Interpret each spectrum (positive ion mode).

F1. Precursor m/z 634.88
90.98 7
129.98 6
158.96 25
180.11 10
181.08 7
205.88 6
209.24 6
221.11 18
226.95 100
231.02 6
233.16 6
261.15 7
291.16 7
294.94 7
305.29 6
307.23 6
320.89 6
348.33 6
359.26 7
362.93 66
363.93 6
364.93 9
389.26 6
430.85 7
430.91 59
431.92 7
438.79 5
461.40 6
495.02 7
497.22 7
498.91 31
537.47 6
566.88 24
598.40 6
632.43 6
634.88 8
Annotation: Likely inorganic or metal-containing ion. Confidence 0.80. RT = 661 s

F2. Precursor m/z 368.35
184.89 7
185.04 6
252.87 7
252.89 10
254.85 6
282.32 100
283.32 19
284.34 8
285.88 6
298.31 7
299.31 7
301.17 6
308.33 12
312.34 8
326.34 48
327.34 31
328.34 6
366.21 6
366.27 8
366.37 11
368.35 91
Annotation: Tentative composition C23H46NO2+. A better scan would help confirm this. Confidence 0.82. RT = 673 s

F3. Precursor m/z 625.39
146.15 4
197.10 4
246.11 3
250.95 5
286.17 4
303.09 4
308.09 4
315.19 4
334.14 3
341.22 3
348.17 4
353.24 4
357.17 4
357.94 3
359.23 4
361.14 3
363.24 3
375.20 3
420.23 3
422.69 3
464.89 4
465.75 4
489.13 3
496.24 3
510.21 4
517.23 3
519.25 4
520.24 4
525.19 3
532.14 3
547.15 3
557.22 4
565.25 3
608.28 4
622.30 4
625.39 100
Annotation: Tentative composition C32H58NaO10+. Another ion of the same compound would help confirm this. RT = 330 s

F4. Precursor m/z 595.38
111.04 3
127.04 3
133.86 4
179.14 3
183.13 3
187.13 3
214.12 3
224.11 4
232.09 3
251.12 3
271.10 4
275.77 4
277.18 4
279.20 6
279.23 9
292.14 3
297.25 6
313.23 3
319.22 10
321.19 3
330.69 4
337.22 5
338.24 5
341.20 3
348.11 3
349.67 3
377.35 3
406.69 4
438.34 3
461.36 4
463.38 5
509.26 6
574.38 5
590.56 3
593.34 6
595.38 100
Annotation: Tentative composition C31H56NaO9+. Another ion of the same compound would help confirm this. Confidence 0.59. RT = 380 s

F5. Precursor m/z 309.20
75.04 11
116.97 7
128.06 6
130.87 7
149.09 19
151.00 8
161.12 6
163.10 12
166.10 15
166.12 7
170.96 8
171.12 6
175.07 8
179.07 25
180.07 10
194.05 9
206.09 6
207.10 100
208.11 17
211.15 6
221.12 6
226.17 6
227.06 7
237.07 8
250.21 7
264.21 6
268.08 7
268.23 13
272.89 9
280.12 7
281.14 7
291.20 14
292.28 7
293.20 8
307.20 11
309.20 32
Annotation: Ion C16H30NaO4+, likely [M+Na]+ of C16H30O4; structure open. A better scan would help confirm this. Confidence 0.82. RT = 330 s

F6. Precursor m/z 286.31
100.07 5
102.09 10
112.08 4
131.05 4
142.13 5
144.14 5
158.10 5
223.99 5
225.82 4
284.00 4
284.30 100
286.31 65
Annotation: Tentative composition C18H40NO+. RT = 536 s

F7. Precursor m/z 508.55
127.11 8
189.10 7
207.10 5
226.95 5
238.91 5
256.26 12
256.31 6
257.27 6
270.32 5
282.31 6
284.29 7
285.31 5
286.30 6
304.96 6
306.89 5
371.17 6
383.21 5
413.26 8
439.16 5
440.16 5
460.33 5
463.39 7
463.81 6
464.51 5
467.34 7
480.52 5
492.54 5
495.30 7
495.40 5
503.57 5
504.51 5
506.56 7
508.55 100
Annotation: Tentative composition C34H70NO+. RT = 607 s

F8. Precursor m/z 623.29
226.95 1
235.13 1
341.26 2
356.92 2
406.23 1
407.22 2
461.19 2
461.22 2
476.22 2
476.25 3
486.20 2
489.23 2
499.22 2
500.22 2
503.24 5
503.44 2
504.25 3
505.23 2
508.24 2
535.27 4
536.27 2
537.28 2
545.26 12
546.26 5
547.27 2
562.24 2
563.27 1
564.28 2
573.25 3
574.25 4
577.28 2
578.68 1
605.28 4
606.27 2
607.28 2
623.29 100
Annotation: Ion C36H39N4O6+, likely [M+H]+ of C36H38N4O6; structure open. Class: Tetrapyrroles and derivatives. A better scan would help confirm this. Confidence 0.83. RT = 557 s

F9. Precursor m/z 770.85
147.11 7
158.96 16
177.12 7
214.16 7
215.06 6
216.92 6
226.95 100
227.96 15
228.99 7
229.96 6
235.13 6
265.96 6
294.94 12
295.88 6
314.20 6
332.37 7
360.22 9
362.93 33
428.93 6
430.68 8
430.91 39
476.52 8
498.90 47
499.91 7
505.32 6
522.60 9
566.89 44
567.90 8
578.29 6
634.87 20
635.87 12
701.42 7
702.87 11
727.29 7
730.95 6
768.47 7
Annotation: Reads as salt cluster ion (C11H7O18F6Na10+). A better scan would help confirm this. Confidence 0.88. RT = 664 s

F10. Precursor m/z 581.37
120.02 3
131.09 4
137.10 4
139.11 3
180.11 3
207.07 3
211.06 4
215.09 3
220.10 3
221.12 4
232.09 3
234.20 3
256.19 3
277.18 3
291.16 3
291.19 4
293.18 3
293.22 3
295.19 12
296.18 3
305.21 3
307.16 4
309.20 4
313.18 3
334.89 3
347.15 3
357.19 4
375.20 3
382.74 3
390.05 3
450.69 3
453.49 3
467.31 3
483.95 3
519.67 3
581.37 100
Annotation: Tentative composition C30H54NaO9+. Another ion of the same compound would help confirm this. RT = 333 s

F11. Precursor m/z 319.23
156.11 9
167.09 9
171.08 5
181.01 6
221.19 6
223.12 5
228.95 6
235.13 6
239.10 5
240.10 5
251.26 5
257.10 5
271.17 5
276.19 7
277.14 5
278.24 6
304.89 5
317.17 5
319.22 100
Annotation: Tentative composition C20H31O3+. A better scan would help confirm this. RT = 448 s

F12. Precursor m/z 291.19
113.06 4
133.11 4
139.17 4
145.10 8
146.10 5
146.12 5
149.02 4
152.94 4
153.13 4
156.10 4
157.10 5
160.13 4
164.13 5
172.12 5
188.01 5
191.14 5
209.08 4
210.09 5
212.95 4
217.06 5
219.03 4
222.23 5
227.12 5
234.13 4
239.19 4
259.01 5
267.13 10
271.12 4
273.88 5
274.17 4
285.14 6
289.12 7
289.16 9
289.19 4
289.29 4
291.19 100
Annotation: Tentative composition C16H28NaO3+. Another ion of the same compound would help confirm this. RT = 370 s

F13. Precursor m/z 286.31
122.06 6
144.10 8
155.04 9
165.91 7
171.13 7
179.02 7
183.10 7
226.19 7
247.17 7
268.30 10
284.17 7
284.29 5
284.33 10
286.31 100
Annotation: Composition C18H40NO+; not identified further. A better scan would help confirm this. RT = 521 s

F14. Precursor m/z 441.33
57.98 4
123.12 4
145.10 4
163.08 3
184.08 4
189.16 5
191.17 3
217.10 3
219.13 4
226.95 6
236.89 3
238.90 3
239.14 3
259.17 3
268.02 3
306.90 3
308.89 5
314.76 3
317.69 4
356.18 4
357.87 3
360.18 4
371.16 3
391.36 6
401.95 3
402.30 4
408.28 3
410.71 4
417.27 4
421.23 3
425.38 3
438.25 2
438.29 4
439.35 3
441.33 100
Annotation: Tentative composition C27H46NaO3+. Another ion of the same compound would help confirm this. RT = 597 s

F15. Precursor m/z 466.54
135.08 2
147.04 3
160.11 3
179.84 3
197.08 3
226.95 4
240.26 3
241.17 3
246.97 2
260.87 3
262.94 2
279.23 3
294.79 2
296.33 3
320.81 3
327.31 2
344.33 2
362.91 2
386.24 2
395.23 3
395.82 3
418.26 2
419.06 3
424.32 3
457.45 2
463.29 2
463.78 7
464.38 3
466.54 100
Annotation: Tentative composition C32H68N+. A better scan would help confirm this. RT = 579 s

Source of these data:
Species: Cyanobacteria
Instrument: maXis
Preparation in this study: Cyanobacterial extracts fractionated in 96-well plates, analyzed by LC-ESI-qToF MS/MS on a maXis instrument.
This injection: method: LC-ESI-qToF MS/MS, maXis
Project: Cyanobacteria
